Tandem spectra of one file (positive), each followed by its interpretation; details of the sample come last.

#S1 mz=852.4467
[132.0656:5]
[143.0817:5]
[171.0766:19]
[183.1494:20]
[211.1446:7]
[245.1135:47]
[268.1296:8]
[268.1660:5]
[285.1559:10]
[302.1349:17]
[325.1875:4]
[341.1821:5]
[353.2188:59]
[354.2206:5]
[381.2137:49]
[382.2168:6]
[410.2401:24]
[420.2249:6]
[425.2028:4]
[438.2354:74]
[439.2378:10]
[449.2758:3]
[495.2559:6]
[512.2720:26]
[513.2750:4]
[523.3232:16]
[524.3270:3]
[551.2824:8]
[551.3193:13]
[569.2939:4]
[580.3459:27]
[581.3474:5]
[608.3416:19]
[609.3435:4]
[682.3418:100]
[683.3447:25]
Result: Likely formula C38H61N9O13 ([M+H]+, ion C38H62N9O13+). Confidence 0.77. Retention time: 143 s.
Peak assignments: 132.0656: C5H10NO3+ | 143.0817: C6H11N2O2+ | 171.0766: C7H11N2O3+ | 183.1494: C10H19N2O+ | 211.1446: C11H19N2O2+ | 245.1135: C10H17N2O5+ | 268.1296: C12H18N3O4+ | 268.1660: C13H22N3O3+ | 285.1559: C12H21N4O4+ | 302.1349: C12H20N3O6+

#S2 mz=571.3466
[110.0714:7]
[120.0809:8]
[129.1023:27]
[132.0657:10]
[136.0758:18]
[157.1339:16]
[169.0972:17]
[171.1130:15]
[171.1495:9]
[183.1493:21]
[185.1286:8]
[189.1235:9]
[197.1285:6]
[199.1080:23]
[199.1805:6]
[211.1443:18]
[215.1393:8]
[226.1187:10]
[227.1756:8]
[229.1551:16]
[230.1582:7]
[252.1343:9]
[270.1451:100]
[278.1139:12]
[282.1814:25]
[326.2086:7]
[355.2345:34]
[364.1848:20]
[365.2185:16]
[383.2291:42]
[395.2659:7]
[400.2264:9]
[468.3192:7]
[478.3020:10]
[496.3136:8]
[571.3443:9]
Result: By mass alone: 171.1495 C9H19N2O+, 171.1130 C8H15N2O2+, 169.0972 C8H13N2O2+, 157.1339 C8H17N2O+, 136.0758 C8H10NO+, 132.0657 C5H10NO3+, 120.0809 C8H10N+, 110.0714 C5H8N3+. Often a marker: 136.0758 (tyrosine immonium); isomers are possible. Formula candidates: C26H47N6O8+ 0.15. Retention time: 160 s.

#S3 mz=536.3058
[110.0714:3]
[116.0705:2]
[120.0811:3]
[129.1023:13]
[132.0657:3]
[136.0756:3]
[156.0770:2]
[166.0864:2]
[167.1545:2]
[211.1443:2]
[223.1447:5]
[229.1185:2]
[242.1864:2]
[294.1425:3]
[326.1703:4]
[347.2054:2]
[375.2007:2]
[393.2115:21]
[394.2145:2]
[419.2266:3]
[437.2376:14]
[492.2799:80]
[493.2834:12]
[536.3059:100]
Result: Best ion formula, uncertain: C24H43N5NaO7+. Confidence 0.55. Retention time: 143 s.
Peak assignments: 120.0811: C8H10N+ | 132.0657: C5H10NO3+ | 223.1447: C12H19N2O2+ | 393.2115: C17H30N4NaO5+ | 437.2376: C19H34N4NaO6+ loss of C5H9NO | 492.2799: C22H39N5NaO6+ loss of C2H4O | 536.3059: C24H43N5NaO7+ precursor

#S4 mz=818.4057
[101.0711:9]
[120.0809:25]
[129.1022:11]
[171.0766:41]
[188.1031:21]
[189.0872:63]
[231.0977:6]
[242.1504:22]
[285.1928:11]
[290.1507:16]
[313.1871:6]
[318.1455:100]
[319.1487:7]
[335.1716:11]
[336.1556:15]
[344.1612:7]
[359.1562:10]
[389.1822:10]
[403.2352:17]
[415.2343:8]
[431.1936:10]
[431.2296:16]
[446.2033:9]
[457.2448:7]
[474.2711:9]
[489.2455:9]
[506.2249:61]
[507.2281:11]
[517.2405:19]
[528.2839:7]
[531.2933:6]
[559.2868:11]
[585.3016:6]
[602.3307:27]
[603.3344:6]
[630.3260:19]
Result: By mass alone: 171.0766 C7H11N2O3+, 120.0809 C8H10N+, 101.0711 C4H9N2O+. Often a marker: 120.0809 (phenylalanine immonium); isomers are possible. Retention time: 147 s.

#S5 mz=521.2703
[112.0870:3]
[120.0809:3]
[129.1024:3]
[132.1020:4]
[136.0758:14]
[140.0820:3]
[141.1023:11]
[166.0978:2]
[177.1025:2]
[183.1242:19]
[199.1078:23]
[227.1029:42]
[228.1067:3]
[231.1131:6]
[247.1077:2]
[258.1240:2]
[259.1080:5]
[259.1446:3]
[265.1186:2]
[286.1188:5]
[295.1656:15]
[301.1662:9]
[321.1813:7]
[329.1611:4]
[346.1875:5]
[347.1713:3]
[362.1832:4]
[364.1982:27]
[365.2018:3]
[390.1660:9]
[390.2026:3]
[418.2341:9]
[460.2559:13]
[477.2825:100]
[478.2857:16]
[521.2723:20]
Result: Best ion formula, uncertain: C24H37N6O7+. Confidence 0.60. Retention time: 151 s.
Peak assignments: 132.1020: C6H14NO2+ | 136.0758: C8H10NO+ | 141.1023: C7H13N2O+ | 183.1242: C8H15N4O+ | 199.1078: C9H15N2O3+ | 227.1029: C10H15N2O4+ | 231.1131: C13H15N2O2+ | 259.1080: C14H15N2O3+ | 286.1188: C15H16N3O3+ | 295.1656: C15H23N2O4+ | 301.1662: C16H21N4O2+ | 321.1813: C17H25N2O4+ | 362.1832: C17H24N5O4+ | 364.1982: C17H26N5O4+ | 390.1660: C19H24N3O6+ | 418.2341: C22H32N3O5+ | 460.2559: C23H34N5O5+ loss of CH3NO2 | 477.2825: C23H37N6O5+ loss of CO2 | 521.2723: C24H37N6O7+ precursor

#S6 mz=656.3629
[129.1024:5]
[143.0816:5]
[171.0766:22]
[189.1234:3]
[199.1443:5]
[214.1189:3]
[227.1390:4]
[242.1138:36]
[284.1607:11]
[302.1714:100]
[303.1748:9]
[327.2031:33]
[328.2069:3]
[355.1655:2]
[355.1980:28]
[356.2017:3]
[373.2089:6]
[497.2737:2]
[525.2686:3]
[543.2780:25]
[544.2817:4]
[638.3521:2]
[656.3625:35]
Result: By mass alone: 171.0766 C7H11N2O3+, 143.0816 C6H11N2O2+. Retention time: 152 s.

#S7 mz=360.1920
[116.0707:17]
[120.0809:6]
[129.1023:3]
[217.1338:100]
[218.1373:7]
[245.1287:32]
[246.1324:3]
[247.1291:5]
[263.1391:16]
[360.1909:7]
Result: [M+H]+ of C19H25N3O4; probably Pro-Phe-Pro, O=C(NC(Cc1ccccc1)C(=O)N1CCCC1C(=O)O)C1CCCN1 or a near isomer. Confidence 0.73. Retention time: 148 s.
Peak assignments: 116.0707: C5H10NO2+ | 120.0809: C8H10N+ | 217.1338: C13H17N2O+ | 245.1287: C14H17N2O2+ | 263.1391: C14H19N2O3+ loss of C5H7NO | 360.1909: C19H26N3O4+ precursor
Candidates for C19H25N3O4 [M+H]+, with the chance of each: Pro-Phe-Pro, O=C(NC(Cc1ccccc1)C(=O)N1CCCC1C(=O)O)C1CCCN1, p=73% | Phe-Pro-Pro, NC(Cc1ccccc1)C(=O)N1CCCC1C(=O)N1CCCC1C(=O)O, p=8% | not listed, p=19%

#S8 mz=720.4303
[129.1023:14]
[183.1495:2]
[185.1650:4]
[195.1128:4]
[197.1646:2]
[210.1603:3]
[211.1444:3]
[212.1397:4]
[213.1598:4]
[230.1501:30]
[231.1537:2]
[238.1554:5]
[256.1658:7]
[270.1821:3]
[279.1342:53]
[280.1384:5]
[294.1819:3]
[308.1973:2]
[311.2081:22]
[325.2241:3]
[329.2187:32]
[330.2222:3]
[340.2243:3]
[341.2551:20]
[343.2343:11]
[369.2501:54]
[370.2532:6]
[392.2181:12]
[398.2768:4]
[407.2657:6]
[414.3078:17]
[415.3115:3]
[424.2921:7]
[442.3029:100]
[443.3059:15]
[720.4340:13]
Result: Tentatively CCC(C)C(NC(=O)C(NC(=O)C(CCCCN)NC(=O)C(N)C(C)O)C(C)C)C(=O)N1CCCC1C(=O)NC(Cc1ccc(O)cc1)C(=O)O or a related isomer (C35H57N7O9, [M+H]+). Confidence 0.50. Retention time: 144 s.
Peak assignments: 212.1397: C10H18N3O2+ | 213.1598: C11H21N2O2+ | 230.1501: C10H20N3O3+ | 238.1554: C12H20N3O2+ | 256.1658: C12H22N3O3+ | 279.1342: C14H19N2O4+ | 311.2081: C15H27N4O3+ | 329.2187: C15H29N4O4+ | 341.2551: C17H33N4O3+ | 343.2343: C16H31N4O4+ | 414.3078: C20H40N5O4+ | 720.4340: C35H58N7O9+ precursor

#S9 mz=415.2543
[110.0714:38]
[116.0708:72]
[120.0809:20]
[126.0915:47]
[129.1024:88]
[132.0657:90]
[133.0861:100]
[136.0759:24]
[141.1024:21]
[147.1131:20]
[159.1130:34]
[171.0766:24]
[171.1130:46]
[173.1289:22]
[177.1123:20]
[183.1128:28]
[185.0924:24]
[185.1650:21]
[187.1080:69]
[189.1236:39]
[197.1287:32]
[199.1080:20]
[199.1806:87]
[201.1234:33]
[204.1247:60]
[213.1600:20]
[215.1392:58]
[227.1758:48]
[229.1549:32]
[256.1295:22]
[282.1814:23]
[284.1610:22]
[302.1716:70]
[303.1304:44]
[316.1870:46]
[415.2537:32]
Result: By mass alone: 173.1289 C8H17N2O2+, 171.1130 C8H15N2O2+, 171.0766 C7H11N2O3+, 159.1130 C7H15N2O2+, 147.1131 C6H15N2O2+, 141.1024 C7H13N2O+, 136.0759 C8H10NO+, 133.0861 C6H13O3+, 132.0657 C5H10NO3+, 126.0915 C7H12NO+, 120.0809 C8H10N+, 116.0708 C5H10NO2+, 110.0714 C5H8N3+. Often a marker: 136.0759 (tyrosine immonium), 133.0861 (polyethylene glycol unit), 120.0809 (phenylalanine immonium); isomers are possible. Formula candidates: C19H35N4O6+ 0.09. Retention time: 146 s.

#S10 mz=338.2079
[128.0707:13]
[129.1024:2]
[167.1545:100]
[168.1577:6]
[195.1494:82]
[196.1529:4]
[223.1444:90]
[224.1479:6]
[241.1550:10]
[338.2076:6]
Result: Likely formula C17H27N3O4 ([M+H]+, ion C17H28N3O4+). Likely class: Carboxylic acids and derivatives. Confidence 0.89. Retention time: 149 s.
Peak assignments: 128.0707: C6H10NO2+ | 167.1545: C10H19N2+ | 195.1494: C11H19N2O+ | 223.1444: C12H19N2O2+ | 241.1550: C12H21N2O3+ loss of C5H7NO | 338.2076: C17H28N3O4+ precursor

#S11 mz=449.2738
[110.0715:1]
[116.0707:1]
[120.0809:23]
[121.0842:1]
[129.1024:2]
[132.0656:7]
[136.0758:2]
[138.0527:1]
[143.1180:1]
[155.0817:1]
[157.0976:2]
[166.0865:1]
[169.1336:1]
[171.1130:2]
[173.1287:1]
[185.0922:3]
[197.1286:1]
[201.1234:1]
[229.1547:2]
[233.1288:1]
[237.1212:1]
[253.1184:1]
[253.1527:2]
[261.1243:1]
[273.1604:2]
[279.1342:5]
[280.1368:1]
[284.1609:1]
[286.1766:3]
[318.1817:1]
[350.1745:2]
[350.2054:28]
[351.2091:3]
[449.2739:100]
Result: By mass alone: 171.1130 C8H15N2O2+, 157.0976 C7H13N2O2+, 136.0758 C8H10NO+, 132.0656 C5H10NO3+, 120.0809 C8H10N+. Often a marker: 120.0809 (phenylalanine immonium); isomers are possible. Retention time: 154 s.

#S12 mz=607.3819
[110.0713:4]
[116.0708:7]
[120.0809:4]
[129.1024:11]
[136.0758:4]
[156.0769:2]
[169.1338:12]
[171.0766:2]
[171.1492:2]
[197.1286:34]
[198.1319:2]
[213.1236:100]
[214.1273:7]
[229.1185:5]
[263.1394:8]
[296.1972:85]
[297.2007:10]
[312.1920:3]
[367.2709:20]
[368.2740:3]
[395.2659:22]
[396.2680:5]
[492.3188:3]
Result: Tentatively CC(C)C(NC(=O)C1CCCN1)C(=O)NC(C(=O)NC(C(=O)N1CCCC1C(=O)N1CCCC1C(=O)O)C(C)C)C(C)C or a related isomer (C30H50N6O7, [M+H]+). Likely class: Polypeptides. Confidence 0.64. Retention time: 155 s.
Peak assignments: 110.0713: C5H8N3+ | 116.0708: C5H10NO2+ | 169.1338: C9H17N2O+ | 197.1286: C10H17N2O2+ | 213.1236: C10H17N2O3+ | 229.1185: C10H17N2O4+ | 263.1394: C14H19N2O3+ | 296.1972: C15H26N3O3+ | 367.2709: C19H35N4O3+ | 395.2659: C20H35N4O4+
Candidates for C30H50N6O7 [M+H]+, with the chance of each: CC(C)C(NC(=O)C1CCCN1)C(=O)NC(C(=O)NC(C(=O)N1CCCC1C(=O)N1CCCC1C(=O)O)C(C)C)C(C)C, p=64% | CC(C)C(N)C(=O)N1CCCC1C(=O)NC(C(=O)NC(C(=O)N1CCCC1C(=O)N1CCCC1C(=O)O)C(C)C)C(C)C (in silico), p=4% | not listed, p=32%

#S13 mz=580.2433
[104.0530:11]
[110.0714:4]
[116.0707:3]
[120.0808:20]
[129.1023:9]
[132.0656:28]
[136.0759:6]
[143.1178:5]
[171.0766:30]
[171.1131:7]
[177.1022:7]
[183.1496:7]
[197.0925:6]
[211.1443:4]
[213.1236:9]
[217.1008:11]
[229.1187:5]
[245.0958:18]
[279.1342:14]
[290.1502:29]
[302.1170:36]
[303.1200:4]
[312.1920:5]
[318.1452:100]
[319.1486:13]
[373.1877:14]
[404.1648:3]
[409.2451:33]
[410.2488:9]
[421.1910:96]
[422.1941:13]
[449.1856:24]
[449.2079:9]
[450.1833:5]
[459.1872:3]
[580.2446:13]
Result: By mass alone: 171.1131 C8H15N2O2+, 171.0766 C7H11N2O3+, 143.1178 C7H15N2O+, 136.0759 C8H10NO+, 132.0656 C5H10NO3+, 120.0808 C8H10N+. Often a marker: 120.0808 (phenylalanine immonium); isomers are possible. Formula candidates: C26H38N5O8S+ 0.15. Retention time: 153 s.

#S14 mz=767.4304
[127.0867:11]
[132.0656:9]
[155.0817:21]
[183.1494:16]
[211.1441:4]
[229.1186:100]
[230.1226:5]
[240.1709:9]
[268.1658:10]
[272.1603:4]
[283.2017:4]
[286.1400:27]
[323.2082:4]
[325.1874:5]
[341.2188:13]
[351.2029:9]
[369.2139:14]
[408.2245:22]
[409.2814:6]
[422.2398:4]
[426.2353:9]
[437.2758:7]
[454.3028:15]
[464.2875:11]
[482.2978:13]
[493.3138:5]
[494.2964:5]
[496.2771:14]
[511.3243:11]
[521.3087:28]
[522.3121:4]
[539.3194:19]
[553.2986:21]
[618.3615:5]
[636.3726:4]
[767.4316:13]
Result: By mass alone: 155.0817 C7H11N2O2+, 132.0656 C5H10NO3+, 127.0867 C6H11N2O+. Retention time: 148 s.

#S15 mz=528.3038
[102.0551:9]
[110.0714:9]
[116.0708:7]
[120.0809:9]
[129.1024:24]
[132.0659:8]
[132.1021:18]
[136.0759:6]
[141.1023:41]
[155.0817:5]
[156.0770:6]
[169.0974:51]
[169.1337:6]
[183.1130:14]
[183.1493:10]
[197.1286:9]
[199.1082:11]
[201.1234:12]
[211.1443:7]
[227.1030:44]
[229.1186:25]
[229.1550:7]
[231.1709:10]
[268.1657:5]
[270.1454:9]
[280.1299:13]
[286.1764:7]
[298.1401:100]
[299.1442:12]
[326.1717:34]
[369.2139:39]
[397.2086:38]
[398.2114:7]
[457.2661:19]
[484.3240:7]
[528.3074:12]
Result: By mass alone: 169.1337 C9H17N2O+, 169.0974 C8H13N2O2+, 156.0770 C6H10N3O2+, 155.0817 C7H11N2O2+, 141.1023 C7H13N2O+, 136.0759 C8H10NO+, 132.1021 C6H14NO2+, 132.0659 C5H10NO3+, 120.0809 C8H10N+, 116.0708 C5H10NO2+, 110.0714 C5H8N3+, 102.0551 C4H8NO2+. Retention time: 147 s.

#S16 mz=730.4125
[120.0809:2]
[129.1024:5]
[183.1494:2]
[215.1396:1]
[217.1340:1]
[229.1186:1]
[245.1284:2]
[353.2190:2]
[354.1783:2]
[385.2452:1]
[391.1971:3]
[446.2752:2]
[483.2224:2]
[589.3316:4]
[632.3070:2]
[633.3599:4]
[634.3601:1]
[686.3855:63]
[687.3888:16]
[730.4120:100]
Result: [M+Na]+ of C34H57N7O9; probably CC(C)C(NC(=O)C(NC(=O)C1CCCN1C(=O)C(N)C(C)O)C(C)C)C(=O)NC(C(=O)N1CCCC1C(=O)N1CCCC1C(=O)O)C(C)C or a near isomer. Likely class: Polypeptides. Another ion of the same compound would help confirm this. Confidence 0.73. Retention time: 159 s.
Peak assignments: 589.3316: C27H46N6NaO7+ | 730.4120: C34H57N7NaO9+ precursor

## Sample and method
Species: Bacillus sp. BC15
Acquired on: Q Exactive
Medium: R2A
Strain: Bacillus sp. BC15
Material: culture supernatant
Extract: methanol-water (1:1)
Method: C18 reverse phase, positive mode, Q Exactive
Title: Populus trees 153 microbial isolates
